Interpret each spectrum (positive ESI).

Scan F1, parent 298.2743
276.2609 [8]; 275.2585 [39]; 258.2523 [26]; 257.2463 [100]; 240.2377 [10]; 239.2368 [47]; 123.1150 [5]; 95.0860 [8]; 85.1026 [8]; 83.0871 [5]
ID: Composition C18H36NO2+; not identified further. This scan alone may not settle the call. Elutes at 10.1 min.

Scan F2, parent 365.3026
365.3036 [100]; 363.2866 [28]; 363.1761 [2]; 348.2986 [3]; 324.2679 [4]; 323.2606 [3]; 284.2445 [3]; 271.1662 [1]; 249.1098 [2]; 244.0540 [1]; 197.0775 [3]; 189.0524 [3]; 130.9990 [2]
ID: Best ion formula, uncertain: C21H42NaO3+. This scan alone may not settle the call. Elutes at 10.1 min.

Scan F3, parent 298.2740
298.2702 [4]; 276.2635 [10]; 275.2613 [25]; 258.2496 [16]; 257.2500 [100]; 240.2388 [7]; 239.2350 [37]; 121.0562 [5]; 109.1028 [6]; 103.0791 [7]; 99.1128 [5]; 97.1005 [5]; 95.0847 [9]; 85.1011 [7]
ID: Composition C18H36NO2+; not identified further. This scan alone may not settle the call. Elutes at 10.1 min.

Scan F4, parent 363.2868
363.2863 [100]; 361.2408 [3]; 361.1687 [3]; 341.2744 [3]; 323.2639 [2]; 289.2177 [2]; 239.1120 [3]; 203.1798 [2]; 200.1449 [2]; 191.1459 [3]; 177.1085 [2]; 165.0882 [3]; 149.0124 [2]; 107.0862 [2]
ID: Composition C21H40NaO3+; not identified further. Another ion of the same compound would help confirm this. Elutes at 10.1 min.

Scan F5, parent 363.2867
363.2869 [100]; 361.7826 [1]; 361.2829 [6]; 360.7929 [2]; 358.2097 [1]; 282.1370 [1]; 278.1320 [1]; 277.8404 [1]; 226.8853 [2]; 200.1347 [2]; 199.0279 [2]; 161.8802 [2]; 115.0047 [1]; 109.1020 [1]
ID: Composition C21H40NaO3+; not identified further. Another ion of the same compound would help confirm this. Elutes at 10.1 min.

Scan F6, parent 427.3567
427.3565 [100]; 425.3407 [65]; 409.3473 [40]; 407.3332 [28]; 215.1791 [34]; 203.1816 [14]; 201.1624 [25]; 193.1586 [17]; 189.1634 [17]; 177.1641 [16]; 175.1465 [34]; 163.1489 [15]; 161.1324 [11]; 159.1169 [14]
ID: Composition C29H47O2+; not identified further. Confidence 1.00. Elutes at 10.1 min.
Assigned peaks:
159.1169 C12H15+
161.1324 C12H17+
163.1489 C12H19+
177.1641 C13H21+
189.1634 C14H21+
193.1586 C13H21O+
215.1791 C16H23+
409.3473 C29H45O+ (loss of H2O)
427.3565 C29H47O2+ precursor

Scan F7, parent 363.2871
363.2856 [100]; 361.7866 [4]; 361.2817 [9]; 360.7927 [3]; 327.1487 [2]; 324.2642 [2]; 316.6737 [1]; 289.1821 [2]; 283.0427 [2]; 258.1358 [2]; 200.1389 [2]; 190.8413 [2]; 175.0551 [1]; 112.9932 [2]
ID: Composition C21H40NaO3+; not identified further. Another ion of the same compound would help confirm this. Elutes at 10.1 min.

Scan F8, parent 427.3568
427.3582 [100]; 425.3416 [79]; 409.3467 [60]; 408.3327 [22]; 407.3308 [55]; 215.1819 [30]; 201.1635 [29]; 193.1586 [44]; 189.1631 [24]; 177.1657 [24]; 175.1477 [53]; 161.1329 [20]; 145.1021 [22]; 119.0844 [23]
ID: Composition C29H47O2+; not identified further. Elutes at 10.1 min.

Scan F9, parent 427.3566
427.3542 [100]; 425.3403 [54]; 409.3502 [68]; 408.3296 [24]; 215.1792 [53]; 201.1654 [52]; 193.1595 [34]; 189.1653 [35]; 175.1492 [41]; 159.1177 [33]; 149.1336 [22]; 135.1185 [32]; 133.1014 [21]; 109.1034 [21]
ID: Small ions: 133.1014 C10H13+. Elutes at 10.2 min.

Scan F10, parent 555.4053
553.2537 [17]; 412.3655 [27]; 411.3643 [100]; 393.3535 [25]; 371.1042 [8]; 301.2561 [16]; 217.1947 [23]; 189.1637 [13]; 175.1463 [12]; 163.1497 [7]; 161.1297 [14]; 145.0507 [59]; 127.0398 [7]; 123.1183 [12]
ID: Best ion formula, uncertain: C35H55O5+. This scan alone may not settle the call. Elutes at 10.2 min.

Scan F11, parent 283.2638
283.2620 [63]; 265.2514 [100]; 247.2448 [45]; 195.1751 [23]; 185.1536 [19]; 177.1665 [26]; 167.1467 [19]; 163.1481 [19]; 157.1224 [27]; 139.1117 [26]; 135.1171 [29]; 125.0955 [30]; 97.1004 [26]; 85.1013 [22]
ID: Composition C18H35O2+; not identified further. Confidence 1.00. Elutes at 10.2 min.
Assigned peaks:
85.1013 C6H13+ (loss of C12H22O2)
97.1004 C7H13+ (loss of C11H22O2)
125.0955 C8H13O+ (loss of C10H22O)
135.1171 C10H15+ (loss of C8H20O2)
139.1117 C9H15O+ (loss of C9H20O)
157.1224 C9H17O2+ (loss of C9H18)
185.1536 C11H21O2+ (loss of C7H14)
195.1751 C13H23O+ (loss of C5H12O)

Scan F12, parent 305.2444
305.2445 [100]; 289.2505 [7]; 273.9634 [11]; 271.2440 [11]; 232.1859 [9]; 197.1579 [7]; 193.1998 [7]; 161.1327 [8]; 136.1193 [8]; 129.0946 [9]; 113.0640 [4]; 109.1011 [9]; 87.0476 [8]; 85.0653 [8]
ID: Composition C18H34NaO2+; not identified further. Another ion of the same compound would help confirm this. Elutes at 10.2 min.

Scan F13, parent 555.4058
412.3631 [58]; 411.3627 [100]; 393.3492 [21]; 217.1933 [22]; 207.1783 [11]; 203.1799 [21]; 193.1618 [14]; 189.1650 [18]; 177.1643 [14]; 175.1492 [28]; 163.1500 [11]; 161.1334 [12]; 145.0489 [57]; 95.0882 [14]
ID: Best ion formula, uncertain: C35H55O5+. This scan alone may not settle the call. Confidence 0.76. Elutes at 10.2 min.
Assigned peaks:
145.0489 C6H9O4+
161.1334 C12H17+
177.1643 C13H21+
203.1799 C15H23+
411.3627 C29H47O+ (loss of C6H8O4)

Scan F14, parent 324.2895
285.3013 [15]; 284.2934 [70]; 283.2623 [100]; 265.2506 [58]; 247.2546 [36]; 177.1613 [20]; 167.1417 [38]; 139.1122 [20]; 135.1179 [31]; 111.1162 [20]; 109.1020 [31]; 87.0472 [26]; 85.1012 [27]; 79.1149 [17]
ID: Composition C20H38NO2+; not identified further. Elutes at 10.2 min.

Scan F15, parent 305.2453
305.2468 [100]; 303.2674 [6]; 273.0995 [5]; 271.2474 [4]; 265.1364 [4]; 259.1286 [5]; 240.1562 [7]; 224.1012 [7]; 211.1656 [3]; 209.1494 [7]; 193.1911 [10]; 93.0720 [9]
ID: Composition C18H34NaO2+; not identified further. Another ion of the same compound would help confirm this. Elutes at 10.3 min.

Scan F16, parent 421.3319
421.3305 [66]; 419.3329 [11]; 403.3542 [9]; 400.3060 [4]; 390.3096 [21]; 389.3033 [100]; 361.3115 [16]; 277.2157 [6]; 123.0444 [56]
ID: Best ion formula, uncertain: C26H45O4+. Elutes at 10.3 min.

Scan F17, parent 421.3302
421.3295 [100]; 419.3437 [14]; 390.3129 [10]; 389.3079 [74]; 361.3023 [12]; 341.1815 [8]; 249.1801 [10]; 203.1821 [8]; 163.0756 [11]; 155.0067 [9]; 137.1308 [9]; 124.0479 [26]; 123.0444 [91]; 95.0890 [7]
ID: Best ion formula, uncertain: C26H45O4+. Elutes at 10.3 min.

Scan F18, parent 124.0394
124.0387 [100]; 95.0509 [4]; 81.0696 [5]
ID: Best ion formula, uncertain: C6H6NO2+. This scan alone may not settle the call. Elutes at 10.3 min.

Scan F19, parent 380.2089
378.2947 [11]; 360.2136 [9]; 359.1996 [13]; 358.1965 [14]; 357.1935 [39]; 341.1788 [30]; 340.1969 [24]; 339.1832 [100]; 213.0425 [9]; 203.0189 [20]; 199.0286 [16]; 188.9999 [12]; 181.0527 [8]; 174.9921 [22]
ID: No annotation. Elutes at 10.3 min.

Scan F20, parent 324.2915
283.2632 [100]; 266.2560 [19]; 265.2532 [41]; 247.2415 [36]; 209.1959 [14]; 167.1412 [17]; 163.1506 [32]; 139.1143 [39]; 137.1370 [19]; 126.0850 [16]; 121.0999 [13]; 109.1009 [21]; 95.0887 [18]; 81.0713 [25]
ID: Small ions: 109.1009 C8H13+. Elutes at 10.3 min.

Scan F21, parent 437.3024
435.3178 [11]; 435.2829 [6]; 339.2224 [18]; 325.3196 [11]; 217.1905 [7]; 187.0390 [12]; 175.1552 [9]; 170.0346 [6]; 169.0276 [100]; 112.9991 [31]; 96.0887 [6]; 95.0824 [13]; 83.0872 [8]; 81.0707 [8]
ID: Unknown. Elutes at 10.3 min.

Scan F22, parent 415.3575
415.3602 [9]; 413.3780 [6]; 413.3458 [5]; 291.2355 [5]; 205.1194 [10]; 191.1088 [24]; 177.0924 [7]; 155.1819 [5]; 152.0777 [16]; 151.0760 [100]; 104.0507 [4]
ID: Best ion formula, uncertain: C28H47O2+. This scan alone may not settle the call. Confidence 0.79. Elutes at 10.4 min.
Assigned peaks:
151.0760 C9H11O2+
415.3602 C28H47O2+ precursor
Possible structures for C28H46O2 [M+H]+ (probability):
CC(C)=CCCC(C)CCCC(C)CCCC1(C)CCc2cc(O)c(C)c(C)c2O1: 0.10
CC(=CCCC1(C)CCc2cc(O)c(C)c(C)c2O1)CCCC(C)CCCC(C)C: 0.09
CC(=CCCC(C)CCCC1(C)CCc2cc(O)c(C)c(C)c2O1)CCCC(C)C: 0.07
CC(=CCCC(C)CCCC1(C)CCc2c(C)c(O)cc(C)c2O1)CCCC(C)C: 0.06
CC(C)=CCCC(C)CCCC(C)CCCC1(C)CCc2c(C)c(O)cc(C)c2O1: 0.05
none of these: 0.63

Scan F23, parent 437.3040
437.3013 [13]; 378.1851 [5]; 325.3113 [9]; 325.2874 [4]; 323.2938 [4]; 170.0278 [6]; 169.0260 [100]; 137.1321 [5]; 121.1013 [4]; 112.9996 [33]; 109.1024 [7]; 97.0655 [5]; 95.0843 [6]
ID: Best ion formula, uncertain: C29H41O3+. The call may need more than this one scan. Some main peaks are unassigned, so the spectrum may be mixed. Elutes at 10.4 min.

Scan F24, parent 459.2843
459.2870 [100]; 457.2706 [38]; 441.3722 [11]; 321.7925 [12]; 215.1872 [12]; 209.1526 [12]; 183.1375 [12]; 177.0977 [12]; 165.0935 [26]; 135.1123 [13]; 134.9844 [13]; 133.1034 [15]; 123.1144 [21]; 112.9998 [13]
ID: Small ions: 135.1123 C5H15N2O2+. Elutes at 10.5 min.

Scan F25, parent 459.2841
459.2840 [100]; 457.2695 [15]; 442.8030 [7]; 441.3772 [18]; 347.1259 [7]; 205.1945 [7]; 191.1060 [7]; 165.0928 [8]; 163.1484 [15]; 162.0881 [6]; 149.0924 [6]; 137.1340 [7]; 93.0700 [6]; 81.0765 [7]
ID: Small ions: 163.1484 C12H19+, 149.0924 C5H13N2O3+, 93.0700 C7H9+. Elutes at 10.5 min.

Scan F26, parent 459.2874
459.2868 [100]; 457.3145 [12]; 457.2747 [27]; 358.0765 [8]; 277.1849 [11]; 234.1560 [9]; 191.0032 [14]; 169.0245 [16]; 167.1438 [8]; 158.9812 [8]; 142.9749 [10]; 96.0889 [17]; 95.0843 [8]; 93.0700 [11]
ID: Small ions: 169.0245 C6H5N2O4+, 167.1438 C11H19O+, 93.0700 C7H9+. Elutes at 10.6 min.

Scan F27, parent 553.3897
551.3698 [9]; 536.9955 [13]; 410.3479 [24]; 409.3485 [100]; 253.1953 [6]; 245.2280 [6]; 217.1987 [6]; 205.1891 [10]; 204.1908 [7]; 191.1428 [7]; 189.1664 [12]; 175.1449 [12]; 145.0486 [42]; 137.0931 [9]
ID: Best ion formula, uncertain: C35H53O5+. This scan alone may not settle the call. Elutes at 10.6 min.

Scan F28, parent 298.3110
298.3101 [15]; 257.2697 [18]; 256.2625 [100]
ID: Composition C19H40NO+; not identified further. This scan alone may not settle the call. Elutes at 10.6 min.

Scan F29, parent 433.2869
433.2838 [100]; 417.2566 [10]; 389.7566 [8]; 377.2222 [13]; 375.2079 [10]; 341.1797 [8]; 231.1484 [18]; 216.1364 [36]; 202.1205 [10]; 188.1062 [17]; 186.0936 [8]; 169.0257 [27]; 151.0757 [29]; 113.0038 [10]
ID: Best ion formula, uncertain: C28H37N2O2+. This scan alone may not settle the call. Elutes at 10.6 min.

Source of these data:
Species: Mus musculus
Mass spectrometer: maXis
Study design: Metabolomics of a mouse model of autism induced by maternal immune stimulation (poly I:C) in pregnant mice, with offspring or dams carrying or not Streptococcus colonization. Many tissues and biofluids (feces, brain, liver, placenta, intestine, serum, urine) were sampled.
This injection: material: cecum; treatment: poly I:C, no Streptococcus
Data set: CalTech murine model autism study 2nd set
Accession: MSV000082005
